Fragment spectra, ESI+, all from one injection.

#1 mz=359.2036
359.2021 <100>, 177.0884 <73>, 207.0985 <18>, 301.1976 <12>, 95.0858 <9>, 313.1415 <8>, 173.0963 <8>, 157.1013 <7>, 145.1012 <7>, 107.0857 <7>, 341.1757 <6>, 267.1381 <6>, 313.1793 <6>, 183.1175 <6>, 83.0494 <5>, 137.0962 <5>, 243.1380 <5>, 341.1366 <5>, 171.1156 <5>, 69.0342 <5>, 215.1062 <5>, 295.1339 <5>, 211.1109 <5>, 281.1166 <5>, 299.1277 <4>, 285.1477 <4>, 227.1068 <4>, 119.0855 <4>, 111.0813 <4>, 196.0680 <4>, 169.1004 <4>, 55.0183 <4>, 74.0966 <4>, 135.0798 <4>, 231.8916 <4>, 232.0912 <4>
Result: Fragments with one fitting formula: 157.1013 C12H13+, 145.1012 C11H13+, 137.0962 C9H13O+, 119.0855 C9H11+, 107.0857 C8H11+, 95.0858 C7H11+, 83.0494 C5H7O+, 55.0183 C3H3O+. No formula scored well. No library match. Eluted at 6.2 min.

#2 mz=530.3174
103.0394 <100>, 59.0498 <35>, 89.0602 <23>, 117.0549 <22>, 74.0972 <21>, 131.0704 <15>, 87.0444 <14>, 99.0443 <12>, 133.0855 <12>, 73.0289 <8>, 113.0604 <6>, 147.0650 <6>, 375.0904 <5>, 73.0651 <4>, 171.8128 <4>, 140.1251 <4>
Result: Fragment formulas: 103.0394 C4H7O3+, 59.0498 C3H7O+. Ion formula probably C23H48NO12+. Eluted at 5.8 min.

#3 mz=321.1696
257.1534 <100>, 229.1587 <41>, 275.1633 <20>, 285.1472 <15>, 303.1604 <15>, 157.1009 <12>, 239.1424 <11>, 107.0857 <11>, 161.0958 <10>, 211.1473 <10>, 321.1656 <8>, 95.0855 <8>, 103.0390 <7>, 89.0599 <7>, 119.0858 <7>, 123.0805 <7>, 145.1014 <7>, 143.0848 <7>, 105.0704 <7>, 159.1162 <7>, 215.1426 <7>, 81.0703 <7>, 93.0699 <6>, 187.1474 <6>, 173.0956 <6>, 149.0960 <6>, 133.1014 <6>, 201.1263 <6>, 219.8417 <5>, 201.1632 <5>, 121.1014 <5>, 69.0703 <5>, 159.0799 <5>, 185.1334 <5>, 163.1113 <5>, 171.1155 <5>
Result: Precursor loses H2O to 303.1604, CH2O2 + H2O to 257.1534. Fragment formulas: 303.1604 C18H23O4+, 257.1534 C17H21O2+, 229.1587 C16H21O+, 157.1009 C12H13+. Likely formula C18H24O5 ([M+H]+, ion C18H25O5+). Eluted at 6.2 min.

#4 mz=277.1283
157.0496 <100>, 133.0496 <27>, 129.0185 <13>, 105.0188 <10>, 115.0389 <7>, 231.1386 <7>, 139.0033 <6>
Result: Main product ions: 157.0496 C7H9O4+, 133.0496 C5H9O4+. [M+H]+ of C12H20O7; best candidate, uncertain: Triethyl citrate, CCOC(=O)CC(O)(CC(=O)OCC)C(=O)OCC. Eluted at 6.0 min.
Ranked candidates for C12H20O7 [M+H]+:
  Triethyl citrate, CCOC(=O)CC(O)(CC(=O)OCC)C(=O)OCC, p=62%
  none of these, p=38%

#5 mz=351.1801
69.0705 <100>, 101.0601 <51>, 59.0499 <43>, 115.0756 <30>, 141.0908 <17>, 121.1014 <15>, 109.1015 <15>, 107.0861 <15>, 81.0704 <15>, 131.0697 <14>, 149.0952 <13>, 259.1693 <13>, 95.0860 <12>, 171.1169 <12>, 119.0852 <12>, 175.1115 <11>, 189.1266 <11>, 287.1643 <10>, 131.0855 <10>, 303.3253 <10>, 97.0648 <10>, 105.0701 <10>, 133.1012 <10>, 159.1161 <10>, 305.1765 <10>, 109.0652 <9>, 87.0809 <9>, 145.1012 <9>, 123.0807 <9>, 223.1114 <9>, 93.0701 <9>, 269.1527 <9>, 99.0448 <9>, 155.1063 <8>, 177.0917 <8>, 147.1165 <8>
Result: Precursor loses CH2O2 + H2O to 287.1643, C6H10O5 to 189.1266, C6H12O6 to 171.1169. Main product ions: 101.0601 C5H9O2+, 69.0705 C5H9+. Likely formula C19H26O6 ([M+H]+, ion C19H27O6+). Eluted at 6.3 min.

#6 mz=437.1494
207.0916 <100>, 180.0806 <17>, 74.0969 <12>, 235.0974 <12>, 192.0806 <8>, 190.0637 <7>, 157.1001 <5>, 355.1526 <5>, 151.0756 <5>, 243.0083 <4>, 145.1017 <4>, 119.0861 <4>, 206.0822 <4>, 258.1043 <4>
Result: Peaks explained: 235.0974 C14H11N4+, 207.0916 C14H11N2+, 180.0806 C13H10N+, 74.0969 C4H12N+. [M+H]+ of C22H21ClN6O2, probably Losartan carboxylic acid, CCCCc1nc(Cl)c(C(=O)O)n1Cc1ccc(-c2ccccc2-c2nn[nH]n2)cc1. Eluted at 5.9 min.
Ranked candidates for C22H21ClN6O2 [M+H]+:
  Losartan carboxylic acid, CCCCc1nc(Cl)c(C(=O)O)n1Cc1ccc(-c2ccccc2-c2nn[nH]n2)cc1, p=81%
  none of these, p=19%

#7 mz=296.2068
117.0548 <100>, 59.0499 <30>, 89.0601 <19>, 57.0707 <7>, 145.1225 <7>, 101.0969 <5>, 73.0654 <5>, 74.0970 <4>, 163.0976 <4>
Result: Fragments: 117.0548 C5H9O3+, 89.0601 C4H9O2+, 59.0499 C3H7O+, 57.0707 C4H9+. [M+NH4]+ of C13H26O6; best candidate, uncertain: methyl 2-[2-[2-(2-butoxyethoxy)ethoxy]ethoxy]acetate, CCCCOCCOCCOCCOCC(=O)OC. Eluted at 6.3 min.
Ranked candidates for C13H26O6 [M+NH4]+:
  methyl 2-[2-[2-(2-butoxyethoxy)ethoxy]ethoxy]acetate, CCCCOCCOCCOCCOCC(=O)OC, p=61%
  none of these, p=39%

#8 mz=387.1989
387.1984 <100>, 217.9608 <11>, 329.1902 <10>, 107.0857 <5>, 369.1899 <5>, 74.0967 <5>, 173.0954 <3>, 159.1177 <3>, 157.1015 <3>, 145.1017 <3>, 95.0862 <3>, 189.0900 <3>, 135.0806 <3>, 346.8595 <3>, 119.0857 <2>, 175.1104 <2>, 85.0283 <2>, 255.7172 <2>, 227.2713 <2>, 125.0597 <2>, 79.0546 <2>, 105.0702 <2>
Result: Precursor loses H2O to 369.1899. Ion formula probably C17H32NaO8+. Another ion of the same compound would help confirm this. Eluted at 6.4 min.

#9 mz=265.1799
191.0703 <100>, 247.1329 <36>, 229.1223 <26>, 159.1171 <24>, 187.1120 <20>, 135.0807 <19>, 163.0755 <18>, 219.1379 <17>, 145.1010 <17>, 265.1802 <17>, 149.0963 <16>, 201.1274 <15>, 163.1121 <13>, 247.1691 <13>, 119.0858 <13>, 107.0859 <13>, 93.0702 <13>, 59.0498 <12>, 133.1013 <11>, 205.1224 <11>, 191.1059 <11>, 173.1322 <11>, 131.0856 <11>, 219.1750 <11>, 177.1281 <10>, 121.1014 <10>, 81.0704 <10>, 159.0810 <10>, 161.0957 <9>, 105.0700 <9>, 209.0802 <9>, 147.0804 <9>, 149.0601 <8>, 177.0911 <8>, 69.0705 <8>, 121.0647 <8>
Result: Precursor loses H2O to 247.1691, CH2O2 to 219.1750, C2H6O to 219.1379. Ion formula probably C16H25O3+. This spectrum alone may not be enough to confirm it. Eluted at 6.0 min.

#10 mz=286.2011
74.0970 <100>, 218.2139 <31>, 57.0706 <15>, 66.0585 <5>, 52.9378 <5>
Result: Fragments: 74.0970 C4H12N+, 57.0706 C4H9+. Ion formula probably C15H28NO4+. Eluted at 5.9 min.

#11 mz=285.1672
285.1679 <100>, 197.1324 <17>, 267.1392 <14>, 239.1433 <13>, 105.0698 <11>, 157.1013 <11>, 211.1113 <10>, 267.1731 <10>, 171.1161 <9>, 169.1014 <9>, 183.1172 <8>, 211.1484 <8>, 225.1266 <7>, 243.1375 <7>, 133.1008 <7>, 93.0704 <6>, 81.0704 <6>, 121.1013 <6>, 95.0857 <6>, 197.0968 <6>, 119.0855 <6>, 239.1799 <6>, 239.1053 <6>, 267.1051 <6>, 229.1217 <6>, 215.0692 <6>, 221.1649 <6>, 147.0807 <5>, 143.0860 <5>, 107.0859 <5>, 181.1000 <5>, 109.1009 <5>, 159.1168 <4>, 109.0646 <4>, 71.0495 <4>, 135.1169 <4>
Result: Fragments with one fitting formula: 169.1014 C13H13+, 157.1013 C12H13+, 121.1013 C9H13+, 119.0855 C9H11+, 105.0698 C8H9+, 95.0857 C7H11+, 93.0704 C7H9+, 81.0704 C6H9+. No formula scored well. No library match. Eluted at 6.1 min.

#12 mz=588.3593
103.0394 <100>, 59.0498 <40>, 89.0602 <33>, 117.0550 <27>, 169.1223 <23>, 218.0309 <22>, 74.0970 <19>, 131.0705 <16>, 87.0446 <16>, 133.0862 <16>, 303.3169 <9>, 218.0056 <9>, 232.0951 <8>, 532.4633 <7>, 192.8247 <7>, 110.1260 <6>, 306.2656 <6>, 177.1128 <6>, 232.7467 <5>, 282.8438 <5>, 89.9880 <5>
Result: Ion formula probably C26H54NO13+. This spectrum alone may not be enough to confirm it. Eluted at 6.3 min.

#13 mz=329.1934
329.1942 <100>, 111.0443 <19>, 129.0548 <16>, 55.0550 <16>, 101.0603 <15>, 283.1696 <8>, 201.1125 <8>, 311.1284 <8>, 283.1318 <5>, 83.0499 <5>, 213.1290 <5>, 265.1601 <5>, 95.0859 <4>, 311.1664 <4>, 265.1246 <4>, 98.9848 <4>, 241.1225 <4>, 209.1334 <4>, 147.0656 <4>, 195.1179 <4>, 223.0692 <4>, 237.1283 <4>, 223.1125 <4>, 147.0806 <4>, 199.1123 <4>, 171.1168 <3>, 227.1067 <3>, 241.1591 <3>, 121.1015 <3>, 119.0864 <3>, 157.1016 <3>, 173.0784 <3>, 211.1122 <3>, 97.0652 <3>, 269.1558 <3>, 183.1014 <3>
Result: Fragments with one fitting formula: 171.1168 C13H15+, 157.1016 C12H13+, 147.0656 C6H11O4+, 129.0548 C6H9O3+, 121.1015 C9H13+, 111.0443 C6H7O2+, 101.0603 C5H9O2+, 95.0859 C7H11+. No formula scored well. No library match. Eluted at 6.0 min.

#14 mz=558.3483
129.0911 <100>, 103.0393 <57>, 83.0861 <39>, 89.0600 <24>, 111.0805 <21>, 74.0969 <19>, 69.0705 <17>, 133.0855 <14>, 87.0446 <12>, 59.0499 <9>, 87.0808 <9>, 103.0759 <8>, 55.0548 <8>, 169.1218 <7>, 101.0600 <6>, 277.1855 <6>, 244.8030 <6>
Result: Assigned ions: 129.0911 C7H13O2+, 103.0393 C4H7O3+, 89.0600 C4H9O2+, 83.0861 C6H11+. Ion formula probably C25H52NO12+. Eluted at 6.3 min.

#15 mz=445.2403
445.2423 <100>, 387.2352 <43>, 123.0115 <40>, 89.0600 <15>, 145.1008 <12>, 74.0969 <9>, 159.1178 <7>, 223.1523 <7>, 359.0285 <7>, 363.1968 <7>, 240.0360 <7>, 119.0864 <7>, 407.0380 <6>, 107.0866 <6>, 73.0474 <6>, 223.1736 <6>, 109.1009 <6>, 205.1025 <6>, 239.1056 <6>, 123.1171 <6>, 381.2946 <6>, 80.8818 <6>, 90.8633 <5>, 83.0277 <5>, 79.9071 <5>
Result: Ion formula probably C20H38NaO9+. Another ion of the same compound would help confirm this. Eluted at 6.2 min.

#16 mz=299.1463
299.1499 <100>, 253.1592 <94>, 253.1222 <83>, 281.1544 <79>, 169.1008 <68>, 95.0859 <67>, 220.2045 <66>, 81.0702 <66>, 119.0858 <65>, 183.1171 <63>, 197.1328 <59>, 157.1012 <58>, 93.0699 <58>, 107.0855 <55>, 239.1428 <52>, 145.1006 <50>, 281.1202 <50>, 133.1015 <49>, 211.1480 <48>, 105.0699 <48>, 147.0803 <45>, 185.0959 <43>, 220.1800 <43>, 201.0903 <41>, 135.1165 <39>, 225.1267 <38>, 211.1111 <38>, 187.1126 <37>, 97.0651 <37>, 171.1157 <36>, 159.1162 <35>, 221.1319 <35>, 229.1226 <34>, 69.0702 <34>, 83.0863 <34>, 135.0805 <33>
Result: Ion formula probably C19H23OS+. This spectrum alone may not be enough to confirm it. Eluted at 6.1 min.

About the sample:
Source given for the study: environmental samples
Mass spectrometer: Q Exactive HF
Preparation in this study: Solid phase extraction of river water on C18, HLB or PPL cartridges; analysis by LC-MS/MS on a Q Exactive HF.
This injection: material: river water dissolved organic matter; extract: HLB solid phase extraction
Project: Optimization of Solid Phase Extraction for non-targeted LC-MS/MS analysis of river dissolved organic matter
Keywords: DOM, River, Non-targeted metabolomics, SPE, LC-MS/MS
